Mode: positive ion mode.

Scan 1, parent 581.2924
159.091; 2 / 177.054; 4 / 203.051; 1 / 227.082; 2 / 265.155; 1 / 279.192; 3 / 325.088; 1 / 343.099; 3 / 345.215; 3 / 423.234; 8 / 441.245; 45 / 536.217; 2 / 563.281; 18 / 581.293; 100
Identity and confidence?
Ion formula probably C28H46NaO11+. Eluted at 386 s.
Annotated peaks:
  177.054: C10H9O3+
  279.192: C15H28NaO3+
  343.099: C13H20NaO9+
  423.234: C21H36NaO7+
  441.245: C21H38NaO8+
  563.281: C28H44NaO10+
  581.293: C28H46NaO11+ precursor

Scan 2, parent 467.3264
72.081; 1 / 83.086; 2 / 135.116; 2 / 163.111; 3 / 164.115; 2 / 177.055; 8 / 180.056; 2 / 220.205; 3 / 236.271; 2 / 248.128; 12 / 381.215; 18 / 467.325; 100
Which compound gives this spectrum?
By mass alone: 135.116 C10H15+, 83.086 C6H11+, 72.081 C4H10N+. No formula scored well. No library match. Eluted at 386 s.

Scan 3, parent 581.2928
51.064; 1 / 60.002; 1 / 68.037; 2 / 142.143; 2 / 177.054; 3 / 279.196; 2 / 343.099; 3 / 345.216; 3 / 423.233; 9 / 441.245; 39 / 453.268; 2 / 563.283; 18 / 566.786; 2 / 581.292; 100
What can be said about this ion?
Ion formula probably C28H46NaO11+. Eluted at 387 s.
Annotated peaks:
  177.054: C10H9O3+
  279.196: C17H27O3+
  343.099: C13H20NaO9+
  441.245: C21H38NaO8+
  453.268: C21H41O10+
  563.283: C28H44NaO10+
  581.292: C28H46NaO11+ precursor

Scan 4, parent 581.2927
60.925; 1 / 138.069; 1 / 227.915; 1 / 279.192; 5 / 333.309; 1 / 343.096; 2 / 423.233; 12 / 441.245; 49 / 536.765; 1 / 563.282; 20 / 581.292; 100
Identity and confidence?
Ion formula probably C28H46NaO11+. Eluted at 387 s.
Annotated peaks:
  279.192: C15H28NaO3+
  441.245: C21H38NaO8+
  563.282: C28H44NaO10+
  581.292: C28H46NaO11+ precursor

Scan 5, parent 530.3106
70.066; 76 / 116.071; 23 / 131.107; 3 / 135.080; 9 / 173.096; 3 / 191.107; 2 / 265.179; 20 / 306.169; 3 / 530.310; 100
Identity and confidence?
Likely formula C30H43NO7 ([M+H]+, ion C30H44NO7+). Likely class: Benzene and substituted derivatives. Eluted at 388 s.
Annotated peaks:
  70.066: C4H8N+
  116.071: C5H10NO2+
  135.080: C9H11O+
  173.096: C12H13O+
  265.179: C16H25O3+
  530.310: C30H44NO7+ precursor

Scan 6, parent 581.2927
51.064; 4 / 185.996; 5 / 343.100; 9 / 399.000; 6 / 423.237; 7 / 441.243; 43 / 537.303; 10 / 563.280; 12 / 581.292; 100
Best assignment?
The ion is C28H46NaO11+. This scan alone may not settle the call. Eluted at 389 s.

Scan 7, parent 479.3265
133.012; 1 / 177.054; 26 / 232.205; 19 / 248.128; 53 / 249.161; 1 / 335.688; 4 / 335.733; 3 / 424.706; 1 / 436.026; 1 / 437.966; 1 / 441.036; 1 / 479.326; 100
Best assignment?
Ion formula probably C30H43N2O3+. Another ion of the same compound would help confirm this. Eluted at 389 s.
Annotated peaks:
  177.054: C10H9O3+
  232.205: C16H26N+
  248.128: C14H18NO3+
  479.326: C30H43N2O3+ precursor

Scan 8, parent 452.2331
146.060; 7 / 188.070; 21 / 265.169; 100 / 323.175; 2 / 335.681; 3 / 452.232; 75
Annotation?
Ranked ion formulas (unconfirmed): C29H30N3O2+, score 0.45. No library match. Eluted at 389 s.

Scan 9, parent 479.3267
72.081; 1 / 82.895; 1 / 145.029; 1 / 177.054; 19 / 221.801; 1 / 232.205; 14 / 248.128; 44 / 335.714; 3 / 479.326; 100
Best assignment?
Ion formula probably C30H43N2O3+. Another ion of the same compound would help confirm this. Eluted at 390 s.
Annotated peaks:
  177.054: C10H9O3+
  232.205: C16H26N+
  248.128: C14H18NO3+
  479.326: C30H43N2O3+ precursor

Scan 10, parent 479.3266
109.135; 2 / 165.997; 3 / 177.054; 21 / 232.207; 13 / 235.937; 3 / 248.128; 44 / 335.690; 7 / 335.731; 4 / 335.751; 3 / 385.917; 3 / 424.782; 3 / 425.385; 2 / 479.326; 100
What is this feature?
Ion formula probably C30H43N2O3+. Another ion of the same compound would help confirm this. Eluted at 391 s.
Annotated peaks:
  177.054: C10H9O3+
  232.207: C16H26N+
  248.128: C14H18NO3+
  479.326: C30H43N2O3+ precursor

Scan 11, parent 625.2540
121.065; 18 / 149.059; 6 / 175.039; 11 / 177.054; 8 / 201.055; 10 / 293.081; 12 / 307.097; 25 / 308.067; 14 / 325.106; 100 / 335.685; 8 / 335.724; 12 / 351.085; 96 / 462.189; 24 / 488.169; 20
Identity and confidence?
[M+H]+ of C36H36N2O8; probably Grossamide or its isomer, COc1cc(C2Oc3c(OC)cc(C=CC(=O)NCCc4ccc(O)cc4)cc3C2C(=O)NCCc2ccc(O)cc2)ccc1O or a near isomer. Likely class: 2-arylbenzofuran flavonoids. Eluted at 391 s.
Possible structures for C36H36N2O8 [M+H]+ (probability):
  Grossamide or its isomer, COc1cc(C2Oc3c(OC)cc(C=CC(=O)NCCc4ccc(O)cc4)cc3C2C(=O)NCCc2ccc(O)cc2)ccc1O: 0.36
  COc1cc(C=C(C(=O)NCCc2ccc(O)cc2)C(=Cc2ccc(O)c(OC)c2)C(=O)NCCc2ccc(O)cc2)ccc1O: 0.05
  COc1cc(O)cc(C2Oc3c(OC)cc(C=CC(=O)NCCc4ccc(O)cc4)cc3C2C(=O)NCCc2ccc(O)cc2)c1: 0.03
  other: 0.56
Annotated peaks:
  121.065: C8H9O+
  149.059: C9H9O2+
  175.039: C10H7O3+
  177.054: C10H9O3+
  201.055: C12H9O3+
  293.081: C18H13O4+
  307.097: C19H15O4+
  308.067: C18H12O5+•
  325.106: C19H17O5+
  351.085: C20H15O6+
  488.169: C28H26NO7+

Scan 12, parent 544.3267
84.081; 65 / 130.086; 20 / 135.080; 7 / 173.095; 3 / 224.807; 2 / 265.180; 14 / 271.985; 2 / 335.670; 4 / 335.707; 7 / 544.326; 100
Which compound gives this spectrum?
Ion formula probably C31H46NO7+. Eluted at 392 s.
Annotated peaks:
  84.081: C5H10N+
  130.086: C6H12NO2+
  135.080: C9H11O+
  173.095: C12H13O+
  265.180: C16H25O3+
  544.326: C31H46NO7+ precursor

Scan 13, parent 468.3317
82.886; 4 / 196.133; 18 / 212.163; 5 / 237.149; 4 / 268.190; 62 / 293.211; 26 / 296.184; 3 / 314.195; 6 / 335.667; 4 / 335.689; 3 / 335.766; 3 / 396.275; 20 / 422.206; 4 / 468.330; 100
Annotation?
Ranked ion formulas (unconfirmed): C26H46NO6+, score 0.70. If C26H46NO6+: fragments: 396.275 C22H38NO5+, 314.195 C16H28NO5+, 293.211 C18H29O3+, 268.190 C15H26NO3+, 237.149 C14H21O3+, 196.133 C11H18NO2+. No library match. Eluted at 392 s.

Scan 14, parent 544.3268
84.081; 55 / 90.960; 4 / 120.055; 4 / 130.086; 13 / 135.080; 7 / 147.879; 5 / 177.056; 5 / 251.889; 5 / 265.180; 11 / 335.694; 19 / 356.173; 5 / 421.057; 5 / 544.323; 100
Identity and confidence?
By mass alone: 120.055 C6H6N3+, 84.081 C5H10N+. Possible markers: 84.081 (lysine or pipecolate immonium). No formula scored well. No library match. Eluted at 393 s.

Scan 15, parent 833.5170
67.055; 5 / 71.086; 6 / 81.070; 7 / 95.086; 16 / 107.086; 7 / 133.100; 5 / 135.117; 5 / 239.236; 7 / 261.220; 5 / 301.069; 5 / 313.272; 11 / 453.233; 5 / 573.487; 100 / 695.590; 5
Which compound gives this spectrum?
Ion formula probably C43H78O13P+. Eluted at 394 s.
Annotated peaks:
  67.055: C5H7+
  71.086: C5H11+
  81.070: C6H9+
  95.086: C7H11+
  107.086: C8H11+
  135.117: C10H15+
  239.236: C16H31O+
  301.069: C9H18O9P+
  573.487: C37H65O4+

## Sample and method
Organism or sample type: Celtis occidentalis
Acquired on: Orbitrap Fusion
Study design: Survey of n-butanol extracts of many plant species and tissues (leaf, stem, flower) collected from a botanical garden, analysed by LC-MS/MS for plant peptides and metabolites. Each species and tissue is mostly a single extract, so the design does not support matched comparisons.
Setting: botanical garden, adult live plants
Material: stem
Project: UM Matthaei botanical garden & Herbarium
Keywords: Plant peptides
MassIVE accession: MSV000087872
